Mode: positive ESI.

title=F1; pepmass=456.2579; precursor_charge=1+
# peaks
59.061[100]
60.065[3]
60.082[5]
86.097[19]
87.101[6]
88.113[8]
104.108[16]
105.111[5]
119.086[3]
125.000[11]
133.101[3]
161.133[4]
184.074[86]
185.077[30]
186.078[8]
By mass alone: 104.108 C5H14NO+, 88.113 C5H14N+, 86.097 C5H12N+, 59.061 C2H7N2+. Commonly read as 104.108 (choline), though other structures fit. No formula scored well. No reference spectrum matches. RT 65 s.

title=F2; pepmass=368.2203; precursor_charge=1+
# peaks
57.071[11] C4H9+
67.055[5] C5H7+
69.071[2]
71.086[19] C5H11+
81.071[8] C6H9+
83.086[4] C6H11+
85.102[10] C6H13+
95.086[16] C7H11+
97.102[6] C7H13+
98.985[23] H4O4P+
109.102[9] C8H13+
123.117[6] C9H15+
155.011[100] C3H8O5P+
156.014[2]
197.190[17] C13H25O+
351.194[34] C16H32O6P+
352.197[4]
Tentative composition C16H35NO6P+. Another ion of the same compound would help confirm this. Confidence 0.60. RT 66 s.

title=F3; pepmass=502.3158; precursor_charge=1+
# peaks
59.061[16]
69.034[7] C4H5O+
83.050[8] C5H7O+
85.029[6] C4H5O2+
88.113[83]
89.060[5]
102.128[8]
103.132[4]
107.086[10] C8H11+
111.045[15] C6H7O2+
119.086[100] C9H11+
120.090[3]
129.055[6] C6H9O3+
133.065[7] C9H9O+
133.102[21] C10H13+
135.081[24] C9H11O+
159.117[9] C12H15+
161.133[71] C12H17+
175.111[3]
177.127[6] C12H17O+
261.113[9] C15H17O4+
263.128[10] C15H19O4+
281.139[4]
457.258[15]
502.315[3] precursor
Composition C29H44NO6+; not identified further. A better scan would help confirm this. Confidence 0.91. RT 66 s.

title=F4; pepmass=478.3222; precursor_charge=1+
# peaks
74.097[2] C4H12N+
86.097[3] C5H12N+
87.100[1]
88.113[2] C5H14N+
104.108[13]
105.111[5]
107.086[1]
119.086[20] C9H11+
120.089[1]
135.081[2]
146.982[4]
271.228[1]
272.231[2]
285.139[1] C20H17N2+
329.201[2]
405.221[1]
417.202[2]
418.205[6]
419.207[3]
433.179[4]
434.260[12] C30H32N3+
435.263[2]
448.271[1]
449.283[4] C31H35N3+•
450.287[1]
478.323[100] precursor
Likely formula C33H39N3 ([M+H]+, ion C33H40N3+). Likely class: Benzene and substituted derivatives. A better scan would help confirm this. Confidence 0.73. RT 67 s.
Chance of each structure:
- CCN=C1C=CC(=C(c2ccc(N(CC)CC)cc2)c2ccc(N(CC)CC)cc2)c2ccccc21 as [M+H]+ 35%
- cascade blue, CCNc1cc(C(=C2C=CC(=[N+](CC)CC)C=C2)c2ccc(N(CC)CC)cc2)cc2ccccc12 as [M]+ 8%
- other 57%

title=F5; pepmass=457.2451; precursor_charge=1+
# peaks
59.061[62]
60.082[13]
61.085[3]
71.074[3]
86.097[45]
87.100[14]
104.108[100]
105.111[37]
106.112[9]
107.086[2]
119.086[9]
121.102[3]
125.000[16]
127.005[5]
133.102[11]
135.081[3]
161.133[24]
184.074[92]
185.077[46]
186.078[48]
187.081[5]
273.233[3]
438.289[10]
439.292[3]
By mass alone: 161.133 C12H17+, 133.102 C10H13+, 119.086 C9H11+, 104.108 C5H14NO+, 86.097 C5H12N+, 60.082 C3H10N+, 59.061 C2H7N2+. Commonly read as 104.108 (choline), though other structures fit. No formula scored well. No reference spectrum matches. RT 67 s.

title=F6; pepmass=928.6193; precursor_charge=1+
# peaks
73.066[4] C4H9O+
86.097[17]
87.045[35] C4H7O2+
89.060[100] C4H9O2+
91.055[5] C7H7+
104.108[90]
119.086[5] C9H11+
121.065[21] C8H9O+
131.071[12] C6H11O3+
133.086[50] C6H13O3+
135.081[4] C9H11O+
146.982[15]
147.081[15] C10H11O+
149.096[5] C10H13O+
150.068[4]
165.091[7] C10H13O2+
175.097[9] C8H15O4+
177.112[16] C8H17O4+
219.123[4] C10H19O5+
221.139[4] C10H21O5+
233.190[28] C16H25O+
271.228[11] C16H31O3+
277.217[26] C18H29O2+
321.242[4]
417.202[52] C19H31NO9+•
476.276[49]
911.595[19] C46H87O17+
928.622[69] precursor
Tentative composition C46H90NO17+. A better scan would help confirm this. Confidence 0.76. RT 67 s.

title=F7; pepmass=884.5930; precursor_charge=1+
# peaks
73.066[5] C4H9O+
87.045[35] C4H7O2+
89.060[100] C4H9O2+
91.055[4]
93.070[3]
117.091[3]
119.050[4]
119.086[4] C9H11+
121.065[21] C8H9O+
131.071[9] C6H11O3+
133.086[51] C6H13O3+
135.081[5] C9H11O+
147.081[15] C10H11O+
149.096[6] C10H13O+
150.068[4]
163.112[3]
165.091[7] C10H13O2+
175.097[9] C8H15O4+
177.113[16] C8H17O4+
219.122[4]
221.138[5]
233.190[28] C16H25O+
259.206[3]
277.217[24] C18H29O2+
321.243[5] C20H33O3+
867.569[14] C44H83O16+
868.576[3]
884.595[46] precursor
[M+NH4]+ of C44H82O16; best candidate, uncertain: CC(C)(C)CC(C)(C)c1ccc(OCCOCCOCCOCCOCCOCCOCCOCCOCCOCCOCCOCCOCCOCCOCCO)cc1. Confidence 0.56. RT 67 s.
Chance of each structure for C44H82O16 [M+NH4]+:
- CC(C)(C)CC(C)(C)c1ccc(OCCOCCOCCOCCOCCOCCOCCOCCOCCOCCOCCOCCOCCOCCOCCO)cc1 56%
- other 44%

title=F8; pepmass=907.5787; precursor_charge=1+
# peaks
86.097[21] C5H12N+
104.108[79] C5H14NO+
105.111[2]
125.000[9] C2H6O4P+
184.074[100] C5H15NO4P+
185.077[2]
271.226[3]
436.284[7] C21H43NO6P+
454.293[53]
455.297[6]
557.395[2]
907.579[16] precursor
Tentative composition C42H89N2O14P2+. Confidence 0.84. RT 68 s.

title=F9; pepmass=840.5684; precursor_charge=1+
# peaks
73.066[4]
87.045[30] C4H7O2+
89.060[100] C4H9O2+
91.055[4] C7H7+
119.050[4] C8H7O+
119.086[3]
121.065[22] C8H9O+
131.071[9] C6H11O3+
133.086[50] C6H13O3+
135.080[4]
147.081[16] C10H11O+
149.097[6] C10H13O+
150.068[3]
163.112[4]
165.092[7] C10H13O2+
175.097[8] C8H15O4+
177.113[19] C8H17O4+
191.107[3]
221.139[4]
233.190[26] C16H25O+
259.206[3]
265.165[3]
277.217[23] C18H29O2+
321.241[5]
353.218[3]
823.545[13] C42H79O15+
824.541[3]
840.569[42] precursor
Likely formula C42H78O15 ([M+NH4]+, ion C42H82NO15+). Confidence 0.73. RT 68 s.
Chance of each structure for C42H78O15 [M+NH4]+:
- Triton X-100.14, CC(C)(C)CC(C)(C)c1ccc(OCCOCCOCCOCCOCCOCCOCCOCCOCCOCCOCCOCCOCCOCCO)cc1 30%
- CCCCCCCCc1ccc(OCCOCCOCCOCCOCCOCCOCCOCCOCCOCCOCCOCCOCCOCCO)cc1 15%
- other 55%

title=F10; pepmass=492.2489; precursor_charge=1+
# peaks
59.061[14]
86.097[22] C5H12N+
88.113[9] C5H14N+
102.128[3]
104.108[100] C5H14NO+
184.074[8]
433.176[26] C18H35KO7P+
492.249[28] precursor
Probably LPC 13:0, C21H44NO7P, as [M+K]+. Confidence 0.75. RT 68 s.

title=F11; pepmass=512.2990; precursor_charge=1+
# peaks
60.082[4] C3H10N+
86.097[23] C5H12N+
104.108[9] C5H14NO+
125.000[9] C2H6O4P+
139.016[3]
184.074[100] C5H15NO4P+
185.077[3]
198.090[2]
454.293[4]
512.299[18] precursor
Tentatively the lipid PC 15:0;O (C23H46NO9P, [M+H]+). Confidence 0.68. RT 69 s.

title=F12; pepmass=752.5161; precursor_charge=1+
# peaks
57.071[28] C4H9+ (piece *C(C)(C)C)
73.066[3]
87.045[25] C4H7O2+
89.060[100] C4H9O2+ (piece *CCOCCO)
91.055[5] C7H7+
93.071[4]
119.050[3]
119.086[3]
121.065[21] C8H9O+
131.071[8] C6H11O3+
133.086[50] C6H13O3+ (piece *CCOCCOCCO)
135.081[3]
147.081[14] C10H11O+
149.096[6] C10H13O+
163.112[3]
165.091[8] C10H13O2+
175.097[7] C8H15O4+
177.113[16] C8H17O4+ (piece *CCOCCOCCOCCO)
191.107[2]
221.139[4]
233.190[25] C16H25O+ (piece *CCOc1ccc(C(C)(C)CC(C)(C)C)cc1)
259.206[3]
277.217[25] C18H29O2+ (piece *CCOCCOc1ccc(C(C)(C)CC(C)(C)C)cc1)
309.191[3]
321.243[6] C20H33O3+ (piece *CCOCCOCCOc1ccc(C(C)(C)CC(C)(C)C)cc1)
735.490[16] C38H71O13+
736.493[4]
752.517[39] precursor
Likely CC(C)(C)CC(C)(C)c1ccc(OCCOCCOCCOCCOCCOCCOCCOCCOCCOCCOCCOCCO)cc1 (C38H70O13, [M+NH4]+). Likely class: Benzene and substituted derivatives. Confidence 0.74. RT 69 s.
Chance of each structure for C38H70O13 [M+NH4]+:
- CC(C)(C)CC(C)(C)c1ccc(OCCOCCOCCOCCOCCOCCOCCOCCOCCOCCOCCOCCO)cc1 74%
- CCCCCCCCc1ccc(OCCOCCOCCOCCOCCOCCOCCOCCOCCOCCOCCOCCO)cc1 4%
- other 22%

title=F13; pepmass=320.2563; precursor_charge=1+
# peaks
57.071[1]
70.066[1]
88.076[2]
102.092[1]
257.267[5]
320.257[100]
Composition C18H35NNaO2+; not identified further. Another ion of the same compound would help confirm this. RT 69 s.

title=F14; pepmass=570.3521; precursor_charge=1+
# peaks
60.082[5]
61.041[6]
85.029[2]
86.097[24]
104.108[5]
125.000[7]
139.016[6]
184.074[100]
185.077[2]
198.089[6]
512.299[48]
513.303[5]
By mass alone: 86.097 C5H12N+. Candidate ion formulas, none certain: C30H49N3NaO6+ (93% of fragment height). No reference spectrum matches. RT 70 s.

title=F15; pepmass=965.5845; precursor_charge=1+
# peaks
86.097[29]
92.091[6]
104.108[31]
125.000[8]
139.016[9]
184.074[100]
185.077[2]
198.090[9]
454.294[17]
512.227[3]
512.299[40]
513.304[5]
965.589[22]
By mass alone: 104.108 C5H14NO+, 86.097 C5H12N+. Commonly read as 104.108 (choline), though other structures fit. No formula scored well. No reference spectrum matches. RT 70 s.

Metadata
Source: Homo sapiens
Study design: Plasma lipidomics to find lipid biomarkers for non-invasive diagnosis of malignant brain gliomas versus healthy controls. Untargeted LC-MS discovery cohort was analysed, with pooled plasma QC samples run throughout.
Method: positive mode (ESI+)
Material: plasma
Extract: chloroform/methanol (2:1)
Project: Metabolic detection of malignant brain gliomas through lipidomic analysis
Tags: Malignant brain gliomas, Lipidomics
MassIVE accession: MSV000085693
